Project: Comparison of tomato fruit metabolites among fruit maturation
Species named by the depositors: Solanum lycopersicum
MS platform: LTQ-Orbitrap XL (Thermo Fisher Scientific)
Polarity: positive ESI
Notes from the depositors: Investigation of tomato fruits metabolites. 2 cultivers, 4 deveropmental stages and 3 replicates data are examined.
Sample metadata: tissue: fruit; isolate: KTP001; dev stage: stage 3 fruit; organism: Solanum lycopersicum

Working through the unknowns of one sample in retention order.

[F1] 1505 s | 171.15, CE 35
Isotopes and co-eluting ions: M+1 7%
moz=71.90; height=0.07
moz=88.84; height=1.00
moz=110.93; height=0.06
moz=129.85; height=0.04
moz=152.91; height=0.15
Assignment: Best ion formula, uncertain: C9H19N2O+. This spectrum alone may not be enough to confirm it.

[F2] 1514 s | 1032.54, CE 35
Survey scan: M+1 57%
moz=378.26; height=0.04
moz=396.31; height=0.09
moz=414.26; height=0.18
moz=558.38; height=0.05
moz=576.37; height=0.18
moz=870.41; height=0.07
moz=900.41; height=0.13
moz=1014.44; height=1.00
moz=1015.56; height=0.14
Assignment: Best ion formula, uncertain: C50H82NO21+. This spectrum alone may not be enough to confirm it.

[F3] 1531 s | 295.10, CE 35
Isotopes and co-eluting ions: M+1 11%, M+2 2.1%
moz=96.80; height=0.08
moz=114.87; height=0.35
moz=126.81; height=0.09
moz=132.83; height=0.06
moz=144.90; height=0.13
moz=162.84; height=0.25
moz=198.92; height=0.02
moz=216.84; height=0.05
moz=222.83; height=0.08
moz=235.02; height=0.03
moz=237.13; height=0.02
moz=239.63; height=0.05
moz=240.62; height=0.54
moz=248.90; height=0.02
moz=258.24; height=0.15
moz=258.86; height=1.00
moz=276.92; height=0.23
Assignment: Best ion formula, uncertain: C11H19O9+. This spectrum alone may not be enough to confirm it.

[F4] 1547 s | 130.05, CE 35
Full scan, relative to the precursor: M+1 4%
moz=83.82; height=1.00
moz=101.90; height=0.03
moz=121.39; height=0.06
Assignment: Best ion formula, uncertain: C5H8NO3+. This spectrum alone may not be enough to confirm it.

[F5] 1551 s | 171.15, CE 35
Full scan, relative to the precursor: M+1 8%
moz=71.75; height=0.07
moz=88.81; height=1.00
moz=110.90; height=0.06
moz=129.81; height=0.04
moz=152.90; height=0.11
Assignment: Best ion formula, uncertain: C9H19N2O+. This spectrum alone may not be enough to confirm it.

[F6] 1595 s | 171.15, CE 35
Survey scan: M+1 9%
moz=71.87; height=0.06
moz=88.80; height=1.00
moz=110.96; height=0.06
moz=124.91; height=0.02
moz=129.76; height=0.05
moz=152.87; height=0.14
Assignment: Best ion formula, uncertain: C9H19N2O+. This spectrum alone may not be enough to confirm it.

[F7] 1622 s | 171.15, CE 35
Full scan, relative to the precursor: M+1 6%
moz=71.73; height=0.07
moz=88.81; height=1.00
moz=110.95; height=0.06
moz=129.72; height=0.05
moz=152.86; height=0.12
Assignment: Best ion formula, uncertain: C9H19N2O+. This spectrum alone may not be enough to confirm it.

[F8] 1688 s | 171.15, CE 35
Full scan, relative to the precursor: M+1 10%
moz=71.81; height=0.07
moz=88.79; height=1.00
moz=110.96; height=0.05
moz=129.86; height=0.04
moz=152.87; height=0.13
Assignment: Best ion formula, uncertain: C9H19N2O+. This spectrum alone may not be enough to confirm it.

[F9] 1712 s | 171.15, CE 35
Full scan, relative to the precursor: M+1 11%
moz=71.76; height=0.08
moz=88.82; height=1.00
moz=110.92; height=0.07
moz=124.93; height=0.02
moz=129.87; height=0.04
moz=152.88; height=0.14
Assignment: Best ion formula, uncertain: C9H19N2O+. This spectrum alone may not be enough to confirm it.

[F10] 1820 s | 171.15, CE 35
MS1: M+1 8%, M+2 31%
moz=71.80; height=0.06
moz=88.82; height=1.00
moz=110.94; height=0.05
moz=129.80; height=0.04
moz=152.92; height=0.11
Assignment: Best ion formula, uncertain: C9H19N2O+. This spectrum alone may not be enough to confirm it.

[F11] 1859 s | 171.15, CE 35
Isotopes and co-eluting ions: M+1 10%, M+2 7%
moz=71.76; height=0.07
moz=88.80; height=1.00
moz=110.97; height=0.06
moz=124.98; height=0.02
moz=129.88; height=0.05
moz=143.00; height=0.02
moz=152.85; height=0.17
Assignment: Best ion formula, uncertain: C9H19N2O+. This spectrum alone may not be enough to confirm it.

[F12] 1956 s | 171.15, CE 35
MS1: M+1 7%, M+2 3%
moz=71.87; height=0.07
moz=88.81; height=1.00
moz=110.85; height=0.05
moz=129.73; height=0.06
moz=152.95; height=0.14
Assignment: Best ion formula, uncertain: C9H19N2O+. This spectrum alone may not be enough to confirm it.

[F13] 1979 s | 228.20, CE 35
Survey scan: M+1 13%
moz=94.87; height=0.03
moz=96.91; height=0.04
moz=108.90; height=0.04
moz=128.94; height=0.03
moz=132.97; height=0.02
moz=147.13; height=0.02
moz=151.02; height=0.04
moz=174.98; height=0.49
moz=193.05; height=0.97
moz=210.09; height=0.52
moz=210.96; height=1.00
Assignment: Best ion formula, uncertain: C13H26NO2+. This spectrum alone may not be enough to confirm it.

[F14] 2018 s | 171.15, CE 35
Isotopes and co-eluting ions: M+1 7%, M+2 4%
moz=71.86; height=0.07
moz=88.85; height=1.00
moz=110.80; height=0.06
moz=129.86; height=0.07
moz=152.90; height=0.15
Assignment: Best ion formula, uncertain: C9H19N2O+. This spectrum alone may not be enough to confirm it.

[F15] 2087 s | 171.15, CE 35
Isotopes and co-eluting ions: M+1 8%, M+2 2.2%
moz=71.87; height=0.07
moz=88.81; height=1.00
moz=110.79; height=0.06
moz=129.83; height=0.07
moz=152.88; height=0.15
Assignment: Best ion formula, uncertain: C9H19N2O+. This spectrum alone may not be enough to confirm it.

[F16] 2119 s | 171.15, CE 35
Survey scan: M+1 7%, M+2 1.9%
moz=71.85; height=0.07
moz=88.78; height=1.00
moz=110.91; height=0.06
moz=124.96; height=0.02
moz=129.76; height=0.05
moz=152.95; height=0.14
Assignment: Best ion formula, uncertain: C9H19N2O+. This spectrum alone may not be enough to confirm it.

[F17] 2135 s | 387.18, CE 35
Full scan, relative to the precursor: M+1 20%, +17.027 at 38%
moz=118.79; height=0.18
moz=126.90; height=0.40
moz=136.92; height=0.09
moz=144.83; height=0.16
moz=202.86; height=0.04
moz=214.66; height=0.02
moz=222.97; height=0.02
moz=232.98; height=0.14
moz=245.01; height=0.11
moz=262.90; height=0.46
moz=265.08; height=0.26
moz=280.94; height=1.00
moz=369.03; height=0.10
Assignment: Best ion formula, uncertain: C22H27O6+. This spectrum alone may not be enough to confirm it.

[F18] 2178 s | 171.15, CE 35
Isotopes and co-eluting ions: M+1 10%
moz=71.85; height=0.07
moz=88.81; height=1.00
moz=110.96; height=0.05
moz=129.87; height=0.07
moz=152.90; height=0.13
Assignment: Best ion formula, uncertain: C9H19N2O+. This spectrum alone may not be enough to confirm it.

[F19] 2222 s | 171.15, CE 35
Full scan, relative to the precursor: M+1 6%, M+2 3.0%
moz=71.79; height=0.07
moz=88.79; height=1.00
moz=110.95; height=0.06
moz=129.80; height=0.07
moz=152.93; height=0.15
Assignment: Best ion formula, uncertain: C9H19N2O+. This spectrum alone may not be enough to confirm it.

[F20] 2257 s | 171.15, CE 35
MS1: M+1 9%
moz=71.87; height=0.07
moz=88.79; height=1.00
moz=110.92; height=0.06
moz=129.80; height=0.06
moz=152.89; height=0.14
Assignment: Best ion formula, uncertain: C9H19N2O+. This spectrum alone may not be enough to confirm it.

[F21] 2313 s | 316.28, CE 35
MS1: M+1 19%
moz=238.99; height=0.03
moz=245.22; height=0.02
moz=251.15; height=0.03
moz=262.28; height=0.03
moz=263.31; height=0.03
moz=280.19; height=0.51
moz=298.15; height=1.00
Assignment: Best ion formula, uncertain: C18H38NO3+. This spectrum alone may not be enough to confirm it.

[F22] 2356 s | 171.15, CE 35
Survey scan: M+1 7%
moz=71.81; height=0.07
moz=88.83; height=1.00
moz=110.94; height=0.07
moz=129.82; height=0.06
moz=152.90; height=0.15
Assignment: Best ion formula, uncertain: C9H19N2O+. This spectrum alone may not be enough to confirm it.

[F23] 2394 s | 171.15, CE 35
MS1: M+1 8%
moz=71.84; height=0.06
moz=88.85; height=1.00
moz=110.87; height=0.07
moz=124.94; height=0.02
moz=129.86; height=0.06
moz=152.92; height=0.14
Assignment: Best ion formula, uncertain: C9H19N2O+. This spectrum alone may not be enough to confirm it.

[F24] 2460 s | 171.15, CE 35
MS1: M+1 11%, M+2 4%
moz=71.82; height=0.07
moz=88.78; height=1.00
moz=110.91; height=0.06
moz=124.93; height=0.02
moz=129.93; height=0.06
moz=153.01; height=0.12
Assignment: Best ion formula, uncertain: C9H19N2O+. This spectrum alone may not be enough to confirm it.

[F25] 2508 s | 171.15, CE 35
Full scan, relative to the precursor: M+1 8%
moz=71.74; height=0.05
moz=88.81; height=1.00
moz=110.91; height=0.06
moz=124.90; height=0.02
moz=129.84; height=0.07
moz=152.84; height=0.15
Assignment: Best ion formula, uncertain: C9H19N2O+. This spectrum alone may not be enough to confirm it.
